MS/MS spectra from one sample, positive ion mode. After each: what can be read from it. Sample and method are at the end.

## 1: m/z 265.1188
# Tall (>20%)
55.0551 [C4H7+] 57.0707 [C4H9+] 67.0550 [C5H7+ (C8H10N2O4 lost)] 69.0705 [C5H9+ (C8H8N2O4 lost)] 79.0549 [C6H7+ (C7H10N2O4 lost)] 81.0706 [C6H9+ (C7H8N2O4 lost)] 83.0863 [C6H11+ (C7H6N2O4 lost)] 85.0653 [C5H9O+ (C8H8N2O3 lost)] 91.0547 [C7H7+ (C6H10N2O4 lost)] 93.0705 [C7H9+ (C6H8N2O4 lost)] 95.0496 [C6H7O+ (C7H10N2O3 lost)] 95.0860 [C7H11+ (C6H6N2O4 lost)] 97.0654 [C6H9O+ (C7H8N2O3 lost)] 97.1015 [C7H13+ (C6H4N2O4 lost)] 99.0446 [C5H7O2+ (C8H10N2O2 lost)] 105.0701 [C8H9+ (C5H8N2O4 lost)] 107.0860 [C8H11+ (C5H6N2O4 lost)] 109.0653 [C7H9O+ (C6H8N2O3 lost)] 109.1019 [C8H13+ (C5H4N2O4 lost)] 119.0859 [C9H11+ (C4H6N2O4 lost)] 121.1015 135.1171 [C10H15+ (C3H2N2O4 lost)] 145.1012 [C11H13+ (C2H4N2O4 lost)] 147.0804 [C10H11O+ (C3H6N2O3 lost)] 205.1217 229.1228 247.1324 247.2419
Result: Likely formula C13H16N2O4 ([M+H]+, ion C13H17N2O4+). This scan alone may not settle the call. RT 450 s.
Ranked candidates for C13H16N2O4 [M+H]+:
  Phenylacetylglutamine, NC(=O)CCC(NC(=O)Cc1ccccc1)C(=O)O: 0.23
  not listed: 0.77

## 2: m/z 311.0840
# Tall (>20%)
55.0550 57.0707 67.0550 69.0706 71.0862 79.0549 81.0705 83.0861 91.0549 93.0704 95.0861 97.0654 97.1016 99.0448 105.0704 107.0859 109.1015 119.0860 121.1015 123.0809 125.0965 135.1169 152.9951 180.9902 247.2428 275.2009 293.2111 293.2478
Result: Formula candidates: C18H16O3P+ (80% of fragment height); C19H16ClO2+ (80% of fragment height). Top candidate: [M+H]+ of C18H15O3P. Assuming C18H16O3P+: fragment formulas: 119.0860 C9H11+, 107.0859 C8H11+, 105.0704 C8H9+, 93.0704 C7H9+, 91.0549 C7H7+, 81.0705 C6H9+, 79.0549 C6H7+, 69.0706 C5H9+, 67.0550 C5H7+, 57.0707 C4H9+, 55.0550 C4H7+. RT 449 s.

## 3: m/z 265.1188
# Tall (>20%)
55.0550 [C4H7+] 67.0549 [C5H7+ (C8H10N2O4 lost)] 69.0706 [C5H9+ (C8H8N2O4 lost)] 79.0550 [C6H7+ (C7H10N2O4 lost)] 81.0705 [C6H9+ (C7H8N2O4 lost)] 83.0861 [C6H11+ (C7H6N2O4 lost)] 85.0655 [C5H9O+ (C8H8N2O3 lost)] 93.0704 [C7H9+ (C6H8N2O4 lost)] 95.0494 [C6H7O+ (C7H10N2O3 lost)] 95.0860 [C7H11+ (C6H6N2O4 lost)] 99.0446 [C5H7O2+ (C8H10N2O2 lost)] 105.0704 [C8H9+ (C5H8N2O4 lost)] 107.0859 [C8H11+ (C5H6N2O4 lost)] 109.0651 [C7H9O+ (C6H8N2O3 lost)] 109.1015 [C8H13+ (C5H4N2O4 lost)] 119.0857 [C9H11+ (C4H6N2O4 lost)] 121.1015 123.0807 [C8H11O+ (C5H6N2O3 lost)] 135.0807 [C9H11O+ (C4H6N2O3 lost)] 135.1170 [C10H15+ (C3H2N2O4 lost)] 137.0964 [C9H13O+ (C4H4N2O3 lost)] 145.1013 [C11H13+ (C2H4N2O4 lost)] 149.0965 [C10H13O+ (C3H4N2O3 lost)] 161.0963 [C11H13O+ (C2H4N2O3 lost)] 205.1225 207.1011 [C12H15O3+ (CH2N2O lost)] 247.1329 247.2427
Result: Likely formula C13H16N2O4 ([M+H]+, ion C13H17N2O4+). This scan alone may not settle the call. RT 449 s.
Ranked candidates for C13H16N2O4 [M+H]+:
  Phenylacetylglutamine, NC(=O)CCC(NC(=O)Cc1ccccc1)C(=O)O: 0.23
  not listed: 0.77

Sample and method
Source given for the study: chemicals
MS platform: Q Exactive Plus
Study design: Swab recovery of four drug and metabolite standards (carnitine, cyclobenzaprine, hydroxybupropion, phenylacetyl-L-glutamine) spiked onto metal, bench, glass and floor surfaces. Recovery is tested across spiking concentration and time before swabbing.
Sample metadata: setting: Bench surface; time: 10080 min; material: phenylacetyl L-glutamine; dose: 10 uM
Dataset: Swabbing Project Massive Documents data
Repository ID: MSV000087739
